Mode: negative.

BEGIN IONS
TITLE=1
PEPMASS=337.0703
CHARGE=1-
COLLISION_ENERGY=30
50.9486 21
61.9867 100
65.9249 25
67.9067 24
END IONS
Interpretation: Reads as inorganic or metal-containing ion. (p = 0.65). Elutes at 5.5 min.

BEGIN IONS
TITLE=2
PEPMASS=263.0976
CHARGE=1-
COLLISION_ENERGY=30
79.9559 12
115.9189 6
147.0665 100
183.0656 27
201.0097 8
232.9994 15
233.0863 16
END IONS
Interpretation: Precursor loses CH2O to 233.0863. Candidate ion formulas, none certain: C12H15N4OS-, score 0.14. Elutes at 5.5 min.

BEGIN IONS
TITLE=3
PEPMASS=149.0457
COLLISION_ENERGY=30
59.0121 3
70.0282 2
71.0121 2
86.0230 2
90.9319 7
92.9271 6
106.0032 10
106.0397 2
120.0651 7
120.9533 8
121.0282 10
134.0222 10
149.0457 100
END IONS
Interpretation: Best ion formula, uncertain: C6H5N4O-. (p = 0.64). Elutes at 5.5 min.
Peak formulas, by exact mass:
  149.0457: C6H5N4O- (precursor)
  106.0397: C5H4N3- (loss of HNCO)
  106.0032: C4N3O- (loss of C2H5N)

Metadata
Species: Mus musculus
Mass spectrometer: Thermo Q Exactive Orbitrap
Study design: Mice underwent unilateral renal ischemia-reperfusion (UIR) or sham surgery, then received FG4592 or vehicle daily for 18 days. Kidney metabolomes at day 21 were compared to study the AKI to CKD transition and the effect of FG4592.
Material: kidney
Strain: C57BL/6
Time: day 21 after surgery
Method: negative mode
Treatment: unilateral ischemia-reperfusion (UIR)
Study: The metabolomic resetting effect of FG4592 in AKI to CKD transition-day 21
